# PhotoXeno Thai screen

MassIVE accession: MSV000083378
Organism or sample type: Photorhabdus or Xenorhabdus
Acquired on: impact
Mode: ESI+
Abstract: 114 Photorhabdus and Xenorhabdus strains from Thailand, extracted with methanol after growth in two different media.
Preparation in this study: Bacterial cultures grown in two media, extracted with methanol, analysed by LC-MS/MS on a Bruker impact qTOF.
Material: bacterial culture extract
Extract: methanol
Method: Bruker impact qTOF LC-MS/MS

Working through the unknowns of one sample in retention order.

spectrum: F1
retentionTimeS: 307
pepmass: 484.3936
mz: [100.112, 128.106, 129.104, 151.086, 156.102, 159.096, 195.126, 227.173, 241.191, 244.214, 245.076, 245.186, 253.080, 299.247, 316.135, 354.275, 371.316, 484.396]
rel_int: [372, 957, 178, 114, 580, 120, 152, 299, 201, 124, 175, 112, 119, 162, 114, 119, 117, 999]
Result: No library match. Formula: undetermined. By mass alone: 100.112 C6H14N+.

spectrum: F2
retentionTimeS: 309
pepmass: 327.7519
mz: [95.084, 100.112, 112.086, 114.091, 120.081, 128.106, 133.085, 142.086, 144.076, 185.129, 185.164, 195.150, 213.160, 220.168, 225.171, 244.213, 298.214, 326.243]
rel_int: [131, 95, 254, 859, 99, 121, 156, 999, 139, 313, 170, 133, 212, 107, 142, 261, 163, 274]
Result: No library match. Formula: undetermined. By mass alone: 100.112 C6H14N+.

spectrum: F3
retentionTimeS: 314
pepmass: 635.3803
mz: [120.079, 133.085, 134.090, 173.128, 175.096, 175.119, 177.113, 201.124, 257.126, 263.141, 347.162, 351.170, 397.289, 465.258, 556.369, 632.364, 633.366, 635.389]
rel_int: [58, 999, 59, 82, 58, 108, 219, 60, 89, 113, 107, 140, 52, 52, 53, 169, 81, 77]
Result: Likely HO-PEG14-OH, OCCOCCOCCOCCOCCOCCOCCOCCOCCOCCOCCOCCOCCOCCO (C28H58O15, [M+H]+).
Annotated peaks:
  133.085: C6H13O3+ from *CCOCCOCCO
  175.096: C8H15O4+
  177.113: C8H17O4+ from *CCOCCOCCOCCO
  201.124: C14H17O+
  263.141: C19H19O+
  347.162: C23H23O3+
Ranked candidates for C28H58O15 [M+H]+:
  0.83 HO-PEG14-OH, OCCOCCOCCOCCOCCOCCOCCOCCOCCOCCOCCOCCOCCOCCO
  0.17 none of these

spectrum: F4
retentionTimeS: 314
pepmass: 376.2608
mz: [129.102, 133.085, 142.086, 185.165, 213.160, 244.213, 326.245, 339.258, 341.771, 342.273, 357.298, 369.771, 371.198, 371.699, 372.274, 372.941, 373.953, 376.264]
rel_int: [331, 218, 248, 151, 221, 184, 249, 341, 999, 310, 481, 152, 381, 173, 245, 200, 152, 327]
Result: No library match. Formula: undetermined. Losses from the precursor: H2S to 342.273.

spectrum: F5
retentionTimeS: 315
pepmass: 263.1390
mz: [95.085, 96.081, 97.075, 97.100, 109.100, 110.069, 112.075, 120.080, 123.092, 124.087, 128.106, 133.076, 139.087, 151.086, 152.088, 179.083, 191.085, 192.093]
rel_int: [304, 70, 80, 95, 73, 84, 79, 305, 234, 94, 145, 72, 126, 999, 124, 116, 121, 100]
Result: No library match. Ranked ion formulas (unconfirmed): C11H23N2O3S+ (score 0.17, explains 91%); C14H19N2O3+ (score 0.12, explains 82%). By mass alone: 123.092 C7H11N2+, 97.100 C7H13+, 96.081 C6H10N+.

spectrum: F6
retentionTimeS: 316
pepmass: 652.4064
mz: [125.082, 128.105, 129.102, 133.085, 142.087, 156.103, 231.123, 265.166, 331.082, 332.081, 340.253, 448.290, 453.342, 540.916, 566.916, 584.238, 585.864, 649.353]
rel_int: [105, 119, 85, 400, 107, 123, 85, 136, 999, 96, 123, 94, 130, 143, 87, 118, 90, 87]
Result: Tentative composition C28H62NO15+. A better scan would help confirm this.

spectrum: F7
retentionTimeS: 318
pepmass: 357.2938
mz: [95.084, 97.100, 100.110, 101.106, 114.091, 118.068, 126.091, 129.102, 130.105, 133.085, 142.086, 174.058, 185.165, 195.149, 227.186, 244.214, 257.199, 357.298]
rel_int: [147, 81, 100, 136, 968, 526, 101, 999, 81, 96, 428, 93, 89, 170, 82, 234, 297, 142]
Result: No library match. Formula: undetermined. By mass alone: 101.106 C5H13N2+, 100.110 C6H14N+, 97.100 C7H13+.

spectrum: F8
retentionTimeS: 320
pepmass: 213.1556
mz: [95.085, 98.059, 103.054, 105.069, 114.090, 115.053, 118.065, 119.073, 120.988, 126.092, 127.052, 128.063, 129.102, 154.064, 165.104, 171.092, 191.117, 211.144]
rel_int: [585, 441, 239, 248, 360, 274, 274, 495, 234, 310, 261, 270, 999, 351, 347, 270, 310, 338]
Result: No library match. Formula: undetermined.

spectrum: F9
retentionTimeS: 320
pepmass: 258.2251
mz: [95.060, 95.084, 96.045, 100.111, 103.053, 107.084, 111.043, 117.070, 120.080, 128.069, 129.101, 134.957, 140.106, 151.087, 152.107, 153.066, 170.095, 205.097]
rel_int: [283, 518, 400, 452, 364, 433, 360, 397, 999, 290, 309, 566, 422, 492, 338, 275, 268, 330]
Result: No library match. Formula: undetermined. By mass alone: 100.111 C6H14N+.

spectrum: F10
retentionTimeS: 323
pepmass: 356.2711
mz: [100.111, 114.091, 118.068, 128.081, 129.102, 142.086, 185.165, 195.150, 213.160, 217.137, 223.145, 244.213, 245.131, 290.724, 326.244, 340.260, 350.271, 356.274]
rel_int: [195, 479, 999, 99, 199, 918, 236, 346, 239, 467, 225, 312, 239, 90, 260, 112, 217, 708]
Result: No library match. Formula: undetermined. By mass alone: 100.111 C6H14N+.

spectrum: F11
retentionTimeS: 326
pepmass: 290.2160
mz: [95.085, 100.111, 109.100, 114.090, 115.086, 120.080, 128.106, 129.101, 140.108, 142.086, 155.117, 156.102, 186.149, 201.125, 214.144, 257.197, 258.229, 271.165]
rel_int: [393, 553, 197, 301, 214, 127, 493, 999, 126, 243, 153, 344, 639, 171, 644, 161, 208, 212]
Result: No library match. Formula: undetermined. By mass alone: 115.086 C5H11N2O+, 100.111 C6H14N+.

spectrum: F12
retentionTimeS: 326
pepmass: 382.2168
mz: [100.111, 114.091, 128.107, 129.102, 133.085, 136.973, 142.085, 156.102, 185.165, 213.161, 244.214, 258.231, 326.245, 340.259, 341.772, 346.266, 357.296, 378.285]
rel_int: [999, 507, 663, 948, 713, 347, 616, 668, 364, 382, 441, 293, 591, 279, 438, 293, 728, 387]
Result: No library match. Formula: undetermined. By mass alone: 100.111 C6H14N+.

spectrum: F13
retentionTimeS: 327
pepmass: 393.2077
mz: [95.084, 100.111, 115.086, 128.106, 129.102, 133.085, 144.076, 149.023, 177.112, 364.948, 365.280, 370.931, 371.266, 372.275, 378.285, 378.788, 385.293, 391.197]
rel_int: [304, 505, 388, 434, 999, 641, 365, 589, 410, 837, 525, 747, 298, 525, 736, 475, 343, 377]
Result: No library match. Formula: undetermined. By mass alone: 115.086 C5H11N2O+, 100.111 C6H14N+.

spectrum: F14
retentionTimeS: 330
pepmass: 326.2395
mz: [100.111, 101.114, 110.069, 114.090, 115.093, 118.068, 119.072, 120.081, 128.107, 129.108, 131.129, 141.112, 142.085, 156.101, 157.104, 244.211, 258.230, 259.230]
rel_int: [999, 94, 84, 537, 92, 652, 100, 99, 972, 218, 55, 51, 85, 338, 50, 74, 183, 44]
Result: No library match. Formula: undetermined. By mass alone: 131.129 C5H15N4+, 100.111 C6H14N+.

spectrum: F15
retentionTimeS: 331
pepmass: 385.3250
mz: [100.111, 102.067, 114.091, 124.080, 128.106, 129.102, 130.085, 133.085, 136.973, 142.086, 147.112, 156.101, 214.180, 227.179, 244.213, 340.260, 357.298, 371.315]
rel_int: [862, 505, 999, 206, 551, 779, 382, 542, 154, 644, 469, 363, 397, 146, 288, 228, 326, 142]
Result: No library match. Formula: undetermined. By mass alone: 100.111 C6H14N+.

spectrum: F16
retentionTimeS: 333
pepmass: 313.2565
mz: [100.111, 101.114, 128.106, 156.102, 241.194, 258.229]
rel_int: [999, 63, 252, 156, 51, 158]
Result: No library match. Ranked ion formulas (unconfirmed): C16H33N4O2+ (score 0.42, explains 76%). By mass alone: 100.111 C6H14N+.

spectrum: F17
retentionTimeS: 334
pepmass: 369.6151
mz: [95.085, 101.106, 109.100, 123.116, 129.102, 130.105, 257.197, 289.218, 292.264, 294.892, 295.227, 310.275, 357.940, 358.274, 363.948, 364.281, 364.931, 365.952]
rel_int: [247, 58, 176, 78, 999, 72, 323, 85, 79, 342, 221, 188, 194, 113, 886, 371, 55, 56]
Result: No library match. Formula: undetermined. By mass alone: 101.106 C5H13N2+.

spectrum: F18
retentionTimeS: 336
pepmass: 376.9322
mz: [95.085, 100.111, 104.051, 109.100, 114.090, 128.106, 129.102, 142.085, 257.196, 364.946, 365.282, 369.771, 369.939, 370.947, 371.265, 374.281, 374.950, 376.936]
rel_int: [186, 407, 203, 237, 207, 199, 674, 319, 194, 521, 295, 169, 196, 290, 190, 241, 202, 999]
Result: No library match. Formula: undetermined. By mass alone: 100.111 C6H14N+.

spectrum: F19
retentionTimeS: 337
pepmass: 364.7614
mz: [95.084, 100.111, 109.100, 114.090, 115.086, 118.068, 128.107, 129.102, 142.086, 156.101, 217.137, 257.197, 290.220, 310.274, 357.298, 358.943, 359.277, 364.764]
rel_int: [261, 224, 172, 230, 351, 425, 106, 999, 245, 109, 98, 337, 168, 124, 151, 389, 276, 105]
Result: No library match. Formula: undetermined. By mass alone: 115.086 C5H11N2O+, 100.111 C6H14N+.

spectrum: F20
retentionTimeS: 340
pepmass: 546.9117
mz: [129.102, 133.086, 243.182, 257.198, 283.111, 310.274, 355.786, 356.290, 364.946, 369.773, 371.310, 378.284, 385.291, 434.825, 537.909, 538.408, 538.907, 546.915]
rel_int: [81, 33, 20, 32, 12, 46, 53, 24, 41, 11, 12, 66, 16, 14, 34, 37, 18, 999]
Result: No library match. Formula: undetermined.

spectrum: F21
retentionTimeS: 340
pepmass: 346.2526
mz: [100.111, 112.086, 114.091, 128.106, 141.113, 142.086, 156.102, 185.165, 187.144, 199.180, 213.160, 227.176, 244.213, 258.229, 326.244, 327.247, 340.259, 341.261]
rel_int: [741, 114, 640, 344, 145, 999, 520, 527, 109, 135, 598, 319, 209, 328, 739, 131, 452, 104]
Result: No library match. Formula: undetermined. Losses from the precursor: HF to 326.244. By mass alone: 100.111 C6H14N+.

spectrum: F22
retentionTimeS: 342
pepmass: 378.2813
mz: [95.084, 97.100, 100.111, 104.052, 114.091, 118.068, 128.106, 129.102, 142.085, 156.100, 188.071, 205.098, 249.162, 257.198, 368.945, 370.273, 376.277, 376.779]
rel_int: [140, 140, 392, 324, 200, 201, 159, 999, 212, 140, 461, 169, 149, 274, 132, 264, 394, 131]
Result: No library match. Formula: undetermined. By mass alone: 100.111 C6H14N+, 97.100 C7H13+.

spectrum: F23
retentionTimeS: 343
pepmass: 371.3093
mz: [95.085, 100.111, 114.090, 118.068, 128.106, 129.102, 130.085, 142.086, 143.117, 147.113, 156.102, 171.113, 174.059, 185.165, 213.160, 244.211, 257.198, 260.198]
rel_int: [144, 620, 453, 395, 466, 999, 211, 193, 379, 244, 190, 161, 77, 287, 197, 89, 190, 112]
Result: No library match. Formula: undetermined. By mass alone: 100.111 C6H14N+.

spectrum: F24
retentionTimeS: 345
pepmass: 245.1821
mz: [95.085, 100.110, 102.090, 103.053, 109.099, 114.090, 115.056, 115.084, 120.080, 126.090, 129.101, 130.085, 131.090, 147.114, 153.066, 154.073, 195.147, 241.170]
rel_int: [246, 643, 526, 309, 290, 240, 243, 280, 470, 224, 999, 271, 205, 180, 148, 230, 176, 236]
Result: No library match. Ranked ion formulas (unconfirmed): C12H25N2O3+ (score 0.11, explains 70%). By mass alone: 100.110 C6H14N+.

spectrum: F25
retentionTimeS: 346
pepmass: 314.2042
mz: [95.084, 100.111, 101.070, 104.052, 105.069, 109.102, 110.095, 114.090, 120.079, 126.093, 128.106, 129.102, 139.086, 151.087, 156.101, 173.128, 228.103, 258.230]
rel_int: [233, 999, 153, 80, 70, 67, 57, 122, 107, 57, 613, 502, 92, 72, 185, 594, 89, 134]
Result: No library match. Ranked ion formulas (unconfirmed): C15H28N3O4+ (score 0.23, explains 86%). By mass alone: 109.102 C8H13+, 101.070 C4H9N2O+, 100.111 C6H14N+.
